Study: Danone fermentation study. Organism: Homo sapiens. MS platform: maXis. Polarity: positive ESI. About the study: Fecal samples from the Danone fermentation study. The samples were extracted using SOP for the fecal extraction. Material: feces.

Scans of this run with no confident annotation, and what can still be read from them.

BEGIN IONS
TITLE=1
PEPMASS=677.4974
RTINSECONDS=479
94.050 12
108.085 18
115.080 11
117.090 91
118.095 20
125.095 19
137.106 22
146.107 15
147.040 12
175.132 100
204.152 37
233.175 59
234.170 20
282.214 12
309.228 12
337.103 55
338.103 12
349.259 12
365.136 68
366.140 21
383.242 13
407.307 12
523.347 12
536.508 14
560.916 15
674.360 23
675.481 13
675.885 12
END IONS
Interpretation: Tentative composition C40H69O8+. This scan alone may not settle the call.

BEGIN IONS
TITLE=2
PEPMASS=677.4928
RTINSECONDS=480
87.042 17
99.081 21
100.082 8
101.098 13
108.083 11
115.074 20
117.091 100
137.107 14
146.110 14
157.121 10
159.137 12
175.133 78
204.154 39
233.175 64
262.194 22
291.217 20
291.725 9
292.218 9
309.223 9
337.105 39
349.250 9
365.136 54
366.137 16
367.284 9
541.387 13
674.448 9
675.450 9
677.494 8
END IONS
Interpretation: By mass alone: 137.107 C8H13N2+.

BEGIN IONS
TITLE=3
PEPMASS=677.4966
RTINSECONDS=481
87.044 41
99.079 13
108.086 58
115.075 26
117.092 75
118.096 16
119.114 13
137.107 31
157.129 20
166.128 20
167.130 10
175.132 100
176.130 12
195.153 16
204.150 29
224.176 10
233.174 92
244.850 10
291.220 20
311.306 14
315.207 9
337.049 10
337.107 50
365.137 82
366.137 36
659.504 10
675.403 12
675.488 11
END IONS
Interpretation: Tentative composition C40H69O8+. This scan alone may not settle the call.

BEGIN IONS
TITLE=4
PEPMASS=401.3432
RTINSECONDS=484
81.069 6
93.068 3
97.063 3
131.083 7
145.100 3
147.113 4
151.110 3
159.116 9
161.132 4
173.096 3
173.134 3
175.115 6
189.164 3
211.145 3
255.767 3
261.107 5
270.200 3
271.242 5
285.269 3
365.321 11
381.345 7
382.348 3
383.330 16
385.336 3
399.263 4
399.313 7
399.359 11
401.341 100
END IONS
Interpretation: Neutral losses: 2 H2O to 365.321. By mass alone: 161.132 C12H17+, 159.116 C12H15+, 145.100 C11H13+, 81.069 C6H9+.

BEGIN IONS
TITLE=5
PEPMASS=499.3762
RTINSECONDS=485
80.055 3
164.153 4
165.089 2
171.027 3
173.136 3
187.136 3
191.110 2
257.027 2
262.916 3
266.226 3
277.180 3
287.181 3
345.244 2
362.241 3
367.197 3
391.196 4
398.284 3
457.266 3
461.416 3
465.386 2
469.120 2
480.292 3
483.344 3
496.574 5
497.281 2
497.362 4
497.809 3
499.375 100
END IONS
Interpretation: Tentative composition C30H52NaO4+. This scan alone may not settle the call.

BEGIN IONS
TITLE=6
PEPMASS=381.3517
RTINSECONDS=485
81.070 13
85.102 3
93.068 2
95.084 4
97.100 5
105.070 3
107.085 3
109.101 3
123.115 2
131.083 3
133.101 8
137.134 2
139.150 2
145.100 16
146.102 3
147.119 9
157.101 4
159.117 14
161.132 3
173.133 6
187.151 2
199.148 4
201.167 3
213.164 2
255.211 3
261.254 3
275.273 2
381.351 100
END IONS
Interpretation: C28H45+; most likely C28H48O2 as [M+H-2H2O]+. No structure assigned. Class: Steroids and steroid derivatives.
Candidates for C28H48O2 [M+H-2H2O]+, with the chance of each: CC(C)C(C)CCC(C)C1CCC2C3C(O)C=C4CC(O)CCC4(C)C3CCC12C: 10%; not listed: 90%

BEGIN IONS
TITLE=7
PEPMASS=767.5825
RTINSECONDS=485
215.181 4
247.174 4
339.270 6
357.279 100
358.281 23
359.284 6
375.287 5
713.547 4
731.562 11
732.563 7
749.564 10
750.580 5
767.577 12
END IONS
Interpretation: Neutral losses: 2 H2O to 731.562. [M+H]+ of C48H78O7; a weak lead is CC(CCC(=O)OC1CCC2(C)C(CCC3C2CC(O)C2(C)C(C(C)CCC(=O)O)CCC32)C1)C1CCC2C3CCC4CC(O)CCC4(C)C3CC(O)C12C or something close to it. Class: Steroids and steroid derivatives.
Candidates for C48H78O7 [M+H]+, with the chance of each: CC(CCC(=O)OC1CCC2(C)C(C1)CC(O)C1C2CCC2(C)C(C(C)CCC(=O)O)CCC12)C1CCC2C3C(O)CC4CC(O)CCC4(C)C3CCC12C: 12%; CC(CCC(=O)OC1CCC2(C)C(CCC3C2CC(O)C2(C)C(C(C)CCC(=O)O)CCC32)C1)C1CCC2C3CCC4CC(O)CCC4(C)C3CC(O)C12C: 8%; CC(CCC(=O)O)C1CCC2C3C(O)CC4CC(OC(=O)CCC(C)C5CCC6C7CCC8CC(O)CCC8(C)C7CC(O)C56C)CCC4(C)C3CCC12C: 3%; CC(CCC(=O)OC1CCC2(C)C(C1)CC(O)C1C2CCC2(C)C(C(C)CCC(=O)O)CCC12)C1CCC2C3CC(O)C4CC(O)CCC4(C)C3CCC12C: 3%; CC(CCC(=O)OC1CC2CC(O)CCC2(C)C2CCC3(C)C(C(C)CCC(=O)O)CCC3C12)C1CCC2C3C(O)CC4CC(O)CCC4(C)C3CCC12C: 3%; not listed: 71%

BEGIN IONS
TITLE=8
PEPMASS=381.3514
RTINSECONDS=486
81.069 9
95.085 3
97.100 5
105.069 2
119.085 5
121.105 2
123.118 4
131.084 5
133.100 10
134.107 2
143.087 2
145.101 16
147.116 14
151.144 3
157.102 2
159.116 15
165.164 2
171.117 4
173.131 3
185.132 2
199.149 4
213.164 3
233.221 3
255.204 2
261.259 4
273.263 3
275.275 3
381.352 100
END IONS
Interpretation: Tentative composition C28H45+. This scan alone may not settle the call.

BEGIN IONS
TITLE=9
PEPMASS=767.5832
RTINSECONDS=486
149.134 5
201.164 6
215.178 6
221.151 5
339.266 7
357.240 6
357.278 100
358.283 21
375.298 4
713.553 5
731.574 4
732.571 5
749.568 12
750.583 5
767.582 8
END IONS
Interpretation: [M+H]+ of C48H78O7; probably CC(CCC(=O)O)C1CCC2C3C(O)CC4CC(OC(=O)CCC(C)C5CCC6C7CCC8CC(O)CCC8(C)C7CC(O)C56C)CCC4(C)C3CCC12C or a near isomer. Class: Steroids and steroid derivatives.
Candidates for C48H78O7 [M+H]+, with the chance of each: CC(CCC(=O)OC1CCC2(C)C(CCC3C2CC(O)C2(C)C(C(C)CCC(=O)O)CCC32)C1)C1CCC2C3CCC4CC(O)CCC4(C)C3CC(O)C12C: 7%; CC(CCC(=O)OC1CCC2(C)C(C1)CC(O)C1C2CCC2(C)C(C(C)CCC(=O)O)CCC12)C1CCC2C3C(O)CC4CC(O)CCC4(C)C3CCC12C: 7%; CC(CCC(=O)O)C1CCC2C3C(O)CC4CC(OC(=O)CCC(C)C5CCC6C7CCC8CC(O)CCC8(C)C7CC(O)C56C)CCC4(C)C3CCC12C: 3%; not listed: 83%

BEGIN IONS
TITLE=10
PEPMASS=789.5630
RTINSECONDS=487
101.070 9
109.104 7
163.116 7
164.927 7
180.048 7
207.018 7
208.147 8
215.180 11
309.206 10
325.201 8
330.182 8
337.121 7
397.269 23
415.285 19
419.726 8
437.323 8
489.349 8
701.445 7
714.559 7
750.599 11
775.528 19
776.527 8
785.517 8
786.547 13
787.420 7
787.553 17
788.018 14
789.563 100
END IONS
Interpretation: Tentative composition C48H78NaO7+.

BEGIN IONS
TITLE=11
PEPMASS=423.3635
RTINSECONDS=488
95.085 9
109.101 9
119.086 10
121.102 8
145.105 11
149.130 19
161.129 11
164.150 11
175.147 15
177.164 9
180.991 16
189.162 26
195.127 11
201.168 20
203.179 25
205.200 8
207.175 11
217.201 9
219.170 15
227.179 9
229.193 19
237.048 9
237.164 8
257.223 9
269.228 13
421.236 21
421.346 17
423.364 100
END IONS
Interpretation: Tentative composition C30H47O+. This scan alone may not settle the call.

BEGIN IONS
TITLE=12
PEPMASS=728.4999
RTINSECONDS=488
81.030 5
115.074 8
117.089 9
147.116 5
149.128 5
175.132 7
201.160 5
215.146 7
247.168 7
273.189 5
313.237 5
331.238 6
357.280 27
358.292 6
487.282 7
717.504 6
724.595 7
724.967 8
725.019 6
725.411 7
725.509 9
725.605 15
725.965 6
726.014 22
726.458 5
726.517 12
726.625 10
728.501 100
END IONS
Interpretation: By mass alone: 149.128 C6H17N2O2+, 147.116 C11H15+.

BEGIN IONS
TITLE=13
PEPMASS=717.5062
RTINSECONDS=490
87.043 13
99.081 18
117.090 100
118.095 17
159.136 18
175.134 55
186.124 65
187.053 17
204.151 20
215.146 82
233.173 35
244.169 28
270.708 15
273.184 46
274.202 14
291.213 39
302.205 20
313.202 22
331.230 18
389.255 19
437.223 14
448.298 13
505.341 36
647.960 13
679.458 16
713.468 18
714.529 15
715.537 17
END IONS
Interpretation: By mass alone: 99.081 C6H11O+, 87.043 C4H7O2+.

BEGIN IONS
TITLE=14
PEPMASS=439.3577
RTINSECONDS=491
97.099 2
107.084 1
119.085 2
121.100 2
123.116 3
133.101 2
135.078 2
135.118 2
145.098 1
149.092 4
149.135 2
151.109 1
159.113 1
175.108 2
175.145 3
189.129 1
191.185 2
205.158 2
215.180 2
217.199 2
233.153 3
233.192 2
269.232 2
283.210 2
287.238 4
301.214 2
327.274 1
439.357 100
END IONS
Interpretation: The ion is C30H47O2+.

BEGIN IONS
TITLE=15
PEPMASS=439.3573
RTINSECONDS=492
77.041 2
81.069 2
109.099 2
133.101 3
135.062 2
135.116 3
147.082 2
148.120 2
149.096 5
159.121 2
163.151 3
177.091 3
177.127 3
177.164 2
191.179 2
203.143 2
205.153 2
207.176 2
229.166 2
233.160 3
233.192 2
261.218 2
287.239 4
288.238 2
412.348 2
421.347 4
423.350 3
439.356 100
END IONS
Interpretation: Neutral losses: H2O to 421.347. The ion is C30H47O2+.

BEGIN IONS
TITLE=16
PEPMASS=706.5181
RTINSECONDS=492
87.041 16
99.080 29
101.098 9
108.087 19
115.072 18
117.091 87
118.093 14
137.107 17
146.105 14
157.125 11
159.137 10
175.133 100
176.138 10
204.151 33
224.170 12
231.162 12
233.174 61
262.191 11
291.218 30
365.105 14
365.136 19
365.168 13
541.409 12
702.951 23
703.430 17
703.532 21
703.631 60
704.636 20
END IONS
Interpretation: By mass alone: 137.107 C8H13N2+, 117.091 C6H13O2+.

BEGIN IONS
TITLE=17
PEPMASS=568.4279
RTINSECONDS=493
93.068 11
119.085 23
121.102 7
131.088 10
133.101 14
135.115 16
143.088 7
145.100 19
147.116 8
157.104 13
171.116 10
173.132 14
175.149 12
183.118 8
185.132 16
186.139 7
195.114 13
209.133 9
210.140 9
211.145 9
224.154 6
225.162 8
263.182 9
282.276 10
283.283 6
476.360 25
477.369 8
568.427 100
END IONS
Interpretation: By mass alone: 173.132 C13H17+, 171.116 C13H15+, 145.100 C11H13+, 133.101 C10H13+, 119.085 C9H11+.

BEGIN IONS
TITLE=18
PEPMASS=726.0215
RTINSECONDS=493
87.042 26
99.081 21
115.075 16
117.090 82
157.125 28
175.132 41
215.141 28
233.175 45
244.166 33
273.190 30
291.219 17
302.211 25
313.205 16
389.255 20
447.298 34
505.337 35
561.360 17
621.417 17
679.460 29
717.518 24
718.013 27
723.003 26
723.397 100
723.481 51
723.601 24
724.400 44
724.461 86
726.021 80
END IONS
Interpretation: By mass alone: 115.075 C6H11O2+.

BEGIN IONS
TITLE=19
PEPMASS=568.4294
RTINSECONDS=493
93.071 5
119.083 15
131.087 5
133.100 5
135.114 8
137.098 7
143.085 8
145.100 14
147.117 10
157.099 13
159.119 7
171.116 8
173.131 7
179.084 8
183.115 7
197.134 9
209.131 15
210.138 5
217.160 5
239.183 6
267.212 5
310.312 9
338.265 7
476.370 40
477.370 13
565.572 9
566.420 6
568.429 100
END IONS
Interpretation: By mass alone: 171.116 C13H15+, 147.117 C11H15+, 145.100 C11H13+, 143.085 C11H11+.
